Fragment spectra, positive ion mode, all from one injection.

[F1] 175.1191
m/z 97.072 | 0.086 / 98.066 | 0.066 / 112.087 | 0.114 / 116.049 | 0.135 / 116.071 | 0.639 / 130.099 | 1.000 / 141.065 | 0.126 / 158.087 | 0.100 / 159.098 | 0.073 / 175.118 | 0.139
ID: Tentatively Arginine, NC(N)=NCCCC(N)C(=O)O (C6H14N4O2, [M+H]+). RT 14 s.
Chance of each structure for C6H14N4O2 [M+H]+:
- Arginine, NC(N)=NCCCC(N)C(=O)O (0.63)
- none of these (0.37)
Peak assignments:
- 112.087: C5H10N3+ (loss of CH5NO2)
- 116.071: C5H10NO2+ (loss of CH5N3)
- 130.099: C5H12N3O+ (loss of CH3NO)
- 175.118: C6H15N4O2+ precursor

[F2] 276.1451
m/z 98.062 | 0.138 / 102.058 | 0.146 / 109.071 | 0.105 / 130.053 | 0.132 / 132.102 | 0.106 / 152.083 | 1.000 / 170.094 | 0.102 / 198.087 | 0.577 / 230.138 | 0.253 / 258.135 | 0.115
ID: Tentative composition C12H22NO6+. A better scan would help confirm this. RT 25 s.
Peak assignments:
- 132.102: C6H14NO2+
- 230.138: C11H20NO4+ (loss of CH2O2)
- 258.135: C12H20NO5+ (loss of H2O)

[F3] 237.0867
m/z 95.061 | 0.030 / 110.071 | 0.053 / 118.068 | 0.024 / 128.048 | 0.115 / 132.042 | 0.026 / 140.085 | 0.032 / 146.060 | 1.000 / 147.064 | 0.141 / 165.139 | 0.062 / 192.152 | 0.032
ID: C11H13N2O4+; most likely C11H12N2O4 as [M+H]+. No structure assigned. RT 26 s.
Chance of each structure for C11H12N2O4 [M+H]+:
- 3-(3-hydroxy-2-oxo-2,3-dihydro-1H-indol-3-yl)-alanine, NC(CC1(O)C(=O)Nc2ccccc21)C(=O)O (0.21)
- Formylkynurenine, NC(CC(=O)c1ccccc1NC=O)C(=O)O (0.11)
- none of these (0.68)
Peak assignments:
- 146.060: C9H8NO+ (loss of C2H5NO3)

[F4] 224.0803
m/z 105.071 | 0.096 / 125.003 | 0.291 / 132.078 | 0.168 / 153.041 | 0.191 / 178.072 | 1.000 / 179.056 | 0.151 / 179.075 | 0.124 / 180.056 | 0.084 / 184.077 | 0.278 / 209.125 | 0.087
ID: No formula scored well. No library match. RT 29 s.

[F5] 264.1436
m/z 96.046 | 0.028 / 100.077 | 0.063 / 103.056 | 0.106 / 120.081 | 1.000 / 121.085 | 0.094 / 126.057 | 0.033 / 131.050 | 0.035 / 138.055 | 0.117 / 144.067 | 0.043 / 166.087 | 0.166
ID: C11H22NO6+; most likely C11H21NO6 as [M+H]+. No structure assigned. A better scan would help confirm this. RT 31 s.
Chance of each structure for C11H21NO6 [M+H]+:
- CC(C)CC(NCC(=O)C(O)C(O)CO)C(=O)O (0.15)
- CC(C)CC(NCC1(O)OCC(O)C1O)C(=O)O (in silico) (0.13)
- none of these (0.72)
Peak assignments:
- 100.077: C5H10NO+
- 103.056: C8H7+
- 120.081: C8H10N+
- 138.055: C7H8NO2+
- 144.067: C6H10NO3+
- 166.087: C9H12NO2+ (loss of C2H10O4)

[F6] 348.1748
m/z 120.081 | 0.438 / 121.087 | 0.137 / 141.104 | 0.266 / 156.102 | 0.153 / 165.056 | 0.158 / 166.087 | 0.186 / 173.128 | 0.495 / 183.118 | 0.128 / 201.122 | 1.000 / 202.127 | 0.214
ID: Small ions: 141.104 C7H13N2O+. No formula scored well. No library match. RT 34 s.

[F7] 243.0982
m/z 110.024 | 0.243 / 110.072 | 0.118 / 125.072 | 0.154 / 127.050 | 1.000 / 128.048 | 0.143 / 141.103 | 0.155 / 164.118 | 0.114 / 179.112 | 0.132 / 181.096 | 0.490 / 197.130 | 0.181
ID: Tentatively 5-Methyl-3-deoxyuridine, Cc1cn(C2OC(CO)CC2O)c(=O)[nH]c1=O or a related isomer (C10H14N2O5, [M+H]+). A better scan would help confirm this. RT 36 s.
Chance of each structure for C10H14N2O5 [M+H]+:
- Thymidine, Cc1cn(C2CC(O)C(CO)O2)c(=O)[nH]c1=O (0.30)
- Cc1cn(C2CCOC(CO)O2)c(=O)[nH]c1=O (0.09)
- 5-Methyl-3-deoxyuridine, Cc1cn(C2OC(CO)CC2O)c(=O)[nH]c1=O (0.04)
- Cc1cn(C2OCC(O)C2CO)c(=O)nc1O (0.04)
- COC1CC(O)C(n2cc(C)c(=O)[nH]c2=O)O1 (0.03)
- none of these (0.50)
Peak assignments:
- 110.024: C5H4NO2+
- 125.072: C6H9N2O+
- 127.050: C5H7N2O2+
- 128.048: C9H6N+
- 141.103: C7H13N2O+
- 181.096: C9H13N2O2+ (loss of CH2O3)

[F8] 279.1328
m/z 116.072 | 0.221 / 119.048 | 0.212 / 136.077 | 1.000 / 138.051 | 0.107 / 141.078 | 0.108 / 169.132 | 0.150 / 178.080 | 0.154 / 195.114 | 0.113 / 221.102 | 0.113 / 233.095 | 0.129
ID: C14H19N2O4+; most likely C14H18N2O4 as [M+H]+. No structure assigned. A better scan would help confirm this. RT 42 s.
Chance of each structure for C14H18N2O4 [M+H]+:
- tyrosyl-proline, NC(Cc1ccc(O)cc1)C(=O)N1CCCC1C(=O)O (0.13)
- none of these (0.87)
Peak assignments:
- 116.072: C5H10NO2+
- 119.048: C8H7O+
- 136.077: C8H10NO+
- 195.114: C10H15N2O2+ (loss of C4H4O2)

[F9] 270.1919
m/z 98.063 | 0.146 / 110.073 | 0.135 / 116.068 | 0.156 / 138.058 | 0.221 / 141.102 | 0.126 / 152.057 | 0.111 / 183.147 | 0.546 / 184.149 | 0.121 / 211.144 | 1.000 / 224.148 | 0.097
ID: Tentatively cyclo(L-Leu-Arg), CC(C)CC1NC(=O)C(CCCNC(=N)N)NC1=O or a related isomer (C12H23N5O2, [M+H]+). Likely class: Carboxylic acids and derivatives. A better scan would help confirm this. RT 52 s.
Chance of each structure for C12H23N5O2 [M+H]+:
- cyclo(L-Leu-Arg), CC(C)CC1NC(=O)C(CCCNC(=N)N)NC1=O (0.57)
- CCC(C)C1NC(=O)C(CCCNC(=N)N)NC1=O (in silico) (0.05)
- none of these (0.38)
Peak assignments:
- 141.102: C7H13N2O+
- 211.144: C11H19N2O2+ (loss of CH5N3)

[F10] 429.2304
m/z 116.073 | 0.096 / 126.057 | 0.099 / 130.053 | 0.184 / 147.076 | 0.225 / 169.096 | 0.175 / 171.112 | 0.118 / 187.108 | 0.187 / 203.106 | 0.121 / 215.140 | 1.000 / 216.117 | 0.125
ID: Tentative composition C19H33N4O7+. A better scan would help confirm this. RT 63 s.
Peak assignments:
- 147.076: C5H11N2O3+
- 169.096: C8H13N2O2+
- 171.112: C8H15N2O2+
- 187.108: C8H15N2O3+
- 203.106: C13H15O2+
- 215.140: C10H19N2O3+

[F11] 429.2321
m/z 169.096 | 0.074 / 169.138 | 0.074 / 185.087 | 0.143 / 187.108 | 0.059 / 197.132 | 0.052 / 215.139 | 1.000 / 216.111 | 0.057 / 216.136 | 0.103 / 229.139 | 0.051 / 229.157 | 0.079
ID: C19H33N4O7+; most likely C19H32N4O7 as [M+H]+. No structure assigned. Likely class: Polypeptides. RT 92 s.
Chance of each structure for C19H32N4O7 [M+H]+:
- CC(C)C(N)C(=O)NC(CC(=O)O)C(=O)N1CCCC1C(=O)NC(C(=O)O)C(C)C (in silico) (0.14)
- CC(C)C(NC(=O)C1CCCN1C(=O)C(NC(=O)C(N)CC(=O)O)C(C)C)C(=O)O (in silico) (0.03)
- none of these (0.83)
Peak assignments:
- 169.096: C8H13N2O2+
- 187.108: C8H15N2O3+
- 197.132: C15H17+
- 215.139: C10H19N2O3+
- 216.136: C9H18N3O3+

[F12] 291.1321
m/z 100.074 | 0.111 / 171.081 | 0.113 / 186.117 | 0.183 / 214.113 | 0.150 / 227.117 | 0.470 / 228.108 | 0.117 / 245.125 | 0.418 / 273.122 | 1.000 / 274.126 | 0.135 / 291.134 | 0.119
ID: C15H19N2O4+; most likely C15H18N2O4 as [M+H]+. No structure assigned. RT 96 s.
Peak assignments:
- 171.081: C12H11O+
- 227.117: C14H15N2O+ (loss of CH2O2 + H2O)
- 273.122: C15H17N2O3+ (loss of H2O)
- 291.134: C15H19N2O4+ precursor

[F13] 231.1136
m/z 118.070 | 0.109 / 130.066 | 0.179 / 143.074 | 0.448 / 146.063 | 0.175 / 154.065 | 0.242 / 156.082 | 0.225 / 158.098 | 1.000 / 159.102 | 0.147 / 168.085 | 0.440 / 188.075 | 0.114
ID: [M+H]+ of C13H14N2O2, probably Tetrahydroharman-3-carboxylic acid, CC1NC(C(=O)O)Cc2c1[nH]c1ccccc21. RT 112 s.
Chance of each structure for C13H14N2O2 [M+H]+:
- Tetrahydroharman-3-carboxylic acid, CC1NC(C(=O)O)Cc2c1[nH]c1ccccc21 (0.84)
- none of these (0.16)
Peak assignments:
- 130.066: C9H8N+ indolylmethyl (quinolinium)
- 154.065: C11H8N+ (loss of C2H7NO2)
- 156.082: C11H10N+ (loss of C2H5NO2)
- 158.098: C11H12N+ (loss of C2H3NO2)

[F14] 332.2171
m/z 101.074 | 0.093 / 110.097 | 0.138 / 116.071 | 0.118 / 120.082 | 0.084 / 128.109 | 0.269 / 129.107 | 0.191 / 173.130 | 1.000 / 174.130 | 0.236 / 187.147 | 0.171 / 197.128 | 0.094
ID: C15H30N3O5+; most likely C15H29N3O5 as [M+H]+. No structure assigned. A better scan would help confirm this. RT 135 s.
Chance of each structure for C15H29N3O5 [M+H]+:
- Thr-Val-Ile, CCC(C)C(NC(=O)C(NC(=O)C(N)C(C)O)C(C)C)C(=O)O (0.15)
- Thr-Val-Leu, CC(C)CC(NC(=O)C(NC(=O)C(N)C(C)O)C(C)C)C(=O)O (0.14)
- none of these (0.71)
Peak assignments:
- 110.097: C7H12N+
- 116.071: C5H10NO2+
- 120.082: C8H10N+
- 173.130: C8H17N2O2+
- 197.128: C10H17N2O2+

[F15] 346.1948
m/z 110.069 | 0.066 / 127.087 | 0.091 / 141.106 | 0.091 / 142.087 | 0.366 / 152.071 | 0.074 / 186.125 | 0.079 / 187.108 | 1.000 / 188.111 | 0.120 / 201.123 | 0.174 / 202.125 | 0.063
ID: C15H28N3O6+; most likely C15H27N3O6 as [M+H]+. No structure assigned. A better scan would help confirm this. RT 137 s.
Peak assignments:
- 127.087: C6H11N2O+
- 142.087: C7H12NO2+
- 152.071: C8H10NO2+
- 187.108: C8H15N2O3+
- 201.123: C9H17N2O3+

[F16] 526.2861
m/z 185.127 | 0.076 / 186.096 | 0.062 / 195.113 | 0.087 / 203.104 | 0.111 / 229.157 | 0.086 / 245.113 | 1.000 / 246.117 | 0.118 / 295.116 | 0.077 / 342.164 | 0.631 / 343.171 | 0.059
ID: Tentative composition C24H40N5O8+. A better scan would help confirm this. RT 143 s.
Chance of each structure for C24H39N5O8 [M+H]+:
- CCC(C)C(N)C(=O)NC(C)C(=O)N1CCCC1C(=O)N1CCCC1C(=O)NC(CCC(=O)O)C(=O)O (0.13)
- CCC(C)C(NC(=O)C(C)N)C(=O)N1CCCC1C(=O)N1CCCC1C(=O)NC(CCC(=O)O)C(=O)O (in silico) (0.03)
- none of these (0.84)
Peak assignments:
- 195.113: C10H15N2O2+
- 203.104: C8H15N2O4+
- 229.157: C11H21N2O3+
- 245.113: C10H17N2O5+

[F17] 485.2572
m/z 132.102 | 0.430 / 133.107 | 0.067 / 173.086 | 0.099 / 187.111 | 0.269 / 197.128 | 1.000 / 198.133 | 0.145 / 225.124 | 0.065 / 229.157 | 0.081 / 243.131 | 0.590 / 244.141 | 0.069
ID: The ion is C22H37N4O8+. A better scan would help confirm this. RT 147 s.
Peak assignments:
- 132.102: C6H14NO2+
- 197.128: C10H17N2O2+
- 225.124: C11H17N2O3+
- 243.131: C6H19N4O6+

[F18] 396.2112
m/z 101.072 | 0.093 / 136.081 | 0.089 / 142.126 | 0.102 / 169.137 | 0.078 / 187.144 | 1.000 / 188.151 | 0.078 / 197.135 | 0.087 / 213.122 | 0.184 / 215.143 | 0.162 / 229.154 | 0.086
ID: Small ions: 101.072 C4H9N2O+. No formula scored well. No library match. RT 147 s.

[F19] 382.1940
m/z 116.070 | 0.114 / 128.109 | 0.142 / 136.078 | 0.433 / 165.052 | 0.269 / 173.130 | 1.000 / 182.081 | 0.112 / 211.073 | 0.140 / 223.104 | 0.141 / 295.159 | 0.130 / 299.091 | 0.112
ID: Tentative composition C18H28N3O6+. RT 149 s.
Chance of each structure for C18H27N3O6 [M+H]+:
- Ile-Ser-Tyr, CCC(C)C(N)C(=O)NC(CO)C(=O)NC(Cc1ccc(O)cc1)C(=O)O (0.05)
- Ser-Leu-Tyr, CC(C)CC(NC(=O)C(N)CO)C(=O)NC(Cc1ccc(O)cc1)C(=O)O (0.05)
- Ser-Ile-Tyr, CCC(C)C(NC(=O)C(N)CO)C(=O)NC(Cc1ccc(O)cc1)C(=O)O (0.04)
- none of these (0.86)
Peak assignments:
- 116.070: C5H10NO2+
- 165.052: C4H9N2O5+
- 173.130: C8H17N2O2+
- 182.081: C9H12NO3+
- 211.073: C9H11N2O4+

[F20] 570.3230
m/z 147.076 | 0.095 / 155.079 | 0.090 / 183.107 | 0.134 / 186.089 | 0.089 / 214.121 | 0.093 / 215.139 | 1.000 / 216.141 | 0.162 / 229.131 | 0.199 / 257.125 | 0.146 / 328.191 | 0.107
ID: Tentative composition C25H44N7O8+. A better scan would help confirm this. RT 151 s.
Peak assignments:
- 147.076: C5H11N2O3+
- 215.139: C10H19N2O3+
- 229.131: C9H17N4O3+
- 328.191: C20H26NO3+

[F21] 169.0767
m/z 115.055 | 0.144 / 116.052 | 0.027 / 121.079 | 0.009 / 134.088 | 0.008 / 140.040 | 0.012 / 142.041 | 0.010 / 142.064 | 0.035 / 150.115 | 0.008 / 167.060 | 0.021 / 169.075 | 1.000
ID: C11H9N2+; most likely C11H8N2 as [M+H]+. No structure assigned. A better scan would help confirm this. RT 155 s.
Chance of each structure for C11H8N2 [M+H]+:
- Norharman, c1ccc2c(c1)[nH]c1cnccc12 (0.12)
- none of these (0.88)
Peak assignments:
- 115.055: C9H7+ (loss of C2H2N2)
- 142.064: C10H8N+ (loss of HCN)
- 169.075: C11H9N2+ precursor

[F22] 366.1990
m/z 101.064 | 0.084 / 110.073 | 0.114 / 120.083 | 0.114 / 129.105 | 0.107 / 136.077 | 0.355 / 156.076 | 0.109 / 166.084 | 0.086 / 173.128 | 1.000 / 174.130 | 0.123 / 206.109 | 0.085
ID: Tentative composition C18H28N3O5+. A better scan would help confirm this. RT 156 s.
Peak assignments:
- 136.077: C8H10NO+
- 156.076: C6H10N3O2+
- 173.128: C8H17N2O2+

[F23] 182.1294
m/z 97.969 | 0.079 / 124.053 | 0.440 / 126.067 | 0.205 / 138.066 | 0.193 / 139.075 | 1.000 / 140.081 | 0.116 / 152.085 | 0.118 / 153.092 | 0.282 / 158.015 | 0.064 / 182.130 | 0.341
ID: C9H16N3O+; most likely C9H15N3O as [M+H]+. No structure assigned. A better scan would help confirm this. RT 157 s.
Peak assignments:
- 126.067: C5H8N3O+ (loss of C4H8)
- 138.066: C6H8N3O+ (loss of C3H8)
- 182.130: C9H16N3O+ precursor

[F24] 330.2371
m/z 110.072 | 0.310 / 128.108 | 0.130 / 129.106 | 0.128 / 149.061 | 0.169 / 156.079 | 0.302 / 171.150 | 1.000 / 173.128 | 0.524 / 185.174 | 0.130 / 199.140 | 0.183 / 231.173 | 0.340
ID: C16H32N3O4+; most likely C16H31N3O4 as [M+H]+. No structure assigned. A better scan would help confirm this. RT 163 s.
Chance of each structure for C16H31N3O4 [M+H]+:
- Val-Val-Ile, CCC(C)C(NC(=O)C(NC(=O)C(N)C(C)C)C(C)C)C(=O)O (0.29)
- COC(=O)C(NC(=O)C(NC(=O)C(N)C(C)C)C(C)C)C(C)C (0.08)
- none of these (0.63)
Peak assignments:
- 110.072: C5H8N3+
- 128.108: C7H14NO+
- 149.061: C9H9O2+
- 171.150: C9H19N2O+
- 173.128: C8H17N2O2+

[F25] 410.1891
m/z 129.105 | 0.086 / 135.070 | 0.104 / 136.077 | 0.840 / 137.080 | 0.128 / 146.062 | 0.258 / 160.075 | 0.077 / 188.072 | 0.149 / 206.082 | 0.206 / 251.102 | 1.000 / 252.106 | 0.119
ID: C19H28N3O7+; most likely C19H27N3O7 as [M+H]+. No structure assigned. RT 164 s.
Chance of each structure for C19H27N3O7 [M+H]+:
- Asp-Tyr-Ile, CCC(C)C(NC(=O)C(Cc1ccc(O)cc1)NC(=O)C(N)CC(=O)O)C(=O)O (0.10)
- Asp-Tyr-Leu, CC(C)CC(NC(=O)C(Cc1ccc(O)cc1)NC(=O)C(N)CC(=O)O)C(=O)O (0.09)
- none of these (0.81)
Peak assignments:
- 136.077: C8H10NO+
- 160.075: C10H10NO+
- 188.072: C11H10NO2+
- 206.082: C11H12NO3+
- 251.102: C12H15N2O4+

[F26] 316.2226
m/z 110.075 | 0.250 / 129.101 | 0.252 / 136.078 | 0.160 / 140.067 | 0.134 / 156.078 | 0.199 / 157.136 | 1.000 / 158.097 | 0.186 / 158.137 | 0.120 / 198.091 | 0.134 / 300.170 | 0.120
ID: Tentative composition C15H30N3O4+. A better scan would help confirm this. Some main peaks are unassigned, so the spectrum may be mixed. RT 167 s.

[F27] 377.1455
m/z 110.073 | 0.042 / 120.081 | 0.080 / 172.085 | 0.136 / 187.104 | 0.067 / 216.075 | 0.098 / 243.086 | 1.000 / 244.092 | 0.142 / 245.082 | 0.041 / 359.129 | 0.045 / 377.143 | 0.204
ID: [M+H]+ of C17H20N4O6, probably Riboflavin, Cc1cc2nc3c(=O)[nH]c(=O)nc-3n(CC(O)C(O)C(O)CO)c2cc1C. RT 168 s.
Chance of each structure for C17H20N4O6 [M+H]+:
- Riboflavin, Cc1cc2nc3c(=O)[nH]c(=O)nc-3n(CC(O)C(O)C(O)CO)c2cc1C (0.88)
- none of these (0.12)
Peak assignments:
- 120.081: C8H10N+
- 243.086: C11H15O6+
- 377.143: C17H21N4O6+ precursor

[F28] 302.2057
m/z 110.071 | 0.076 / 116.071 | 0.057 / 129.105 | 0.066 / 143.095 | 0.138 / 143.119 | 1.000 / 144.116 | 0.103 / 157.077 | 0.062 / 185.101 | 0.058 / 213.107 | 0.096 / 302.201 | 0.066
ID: C14H28N3O4+; most likely C14H27N3O4 as [M+H]+. No structure assigned. A better scan would help confirm this. RT 169 s.
Chance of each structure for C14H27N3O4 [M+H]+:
- Gly-Ile-Ile, CCC(C)C(NC(=O)C(NC(=O)CN)C(C)CC)C(=O)O (0.11)
- Gly-Ile-Leu, CCC(C)C(NC(=O)CN)C(=O)NC(CC(C)C)C(=O)O (0.10)
- Gly-Leu-Ile, CCC(C)C(NC(=O)C(CC(C)C)NC(=O)CN)C(=O)O (0.08)
- Ala-Val-Ile, CCC(C)C(NC(=O)C(NC(=O)C(C)N)C(C)C)C(=O)O (0.06)
- Gly-Leu-Leu, CC(C)CC(NC(=O)C(CC(C)C)NC(=O)CN)C(=O)O (0.04)
- none of these (0.61)
Peak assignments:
- 110.071: C5H8N3+
- 116.071: C5H10NO2+
- 143.119: C7H15N2O+
- 157.077: C10H9N2+

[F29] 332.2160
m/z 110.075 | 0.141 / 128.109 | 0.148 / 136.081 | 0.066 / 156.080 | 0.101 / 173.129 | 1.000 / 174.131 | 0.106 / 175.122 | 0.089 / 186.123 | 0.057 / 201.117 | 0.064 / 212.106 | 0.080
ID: Tentative composition C15H30N3O5+. A better scan would help confirm this. RT 176 s.
Chance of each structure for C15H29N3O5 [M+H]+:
- Thr-Val-Ile, CCC(C)C(NC(=O)C(NC(=O)C(N)C(C)O)C(C)C)C(=O)O (0.15)
- Thr-Val-Leu, CC(C)CC(NC(=O)C(NC(=O)C(N)C(C)O)C(C)C)C(=O)O (0.07)
- Ser-Ile-Ile, CCC(C)C(NC(=O)C(NC(=O)C(N)CO)C(C)CC)C(=O)O (0.03)
- none of these (0.75)
Peak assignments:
- 156.080: C11H10N+
- 173.129: C8H17N2O2+
- 175.122: C11H15N2+
- 186.123: C8H16N3O2+

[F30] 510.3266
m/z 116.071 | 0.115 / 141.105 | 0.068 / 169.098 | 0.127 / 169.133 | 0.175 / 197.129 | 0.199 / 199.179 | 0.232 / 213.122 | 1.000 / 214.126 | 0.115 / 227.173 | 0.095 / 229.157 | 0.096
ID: C25H44N5O6+; most likely C25H43N5O6 as [M+H]+. No structure assigned. Likely class: Polypeptides. A better scan would help confirm this. RT 176 s.
Peak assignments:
- 116.071: C5H10NO2+
- 169.098: C8H13N2O2+
- 169.133: C9H17N2O+
- 197.129: C10H17N2O2+

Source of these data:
Source given for the study: animalia
Mass spectrometer: maXis
Preparation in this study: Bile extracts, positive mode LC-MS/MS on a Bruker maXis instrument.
Method: positive mode LC-MS/MS, maXis
Material: bile
Title: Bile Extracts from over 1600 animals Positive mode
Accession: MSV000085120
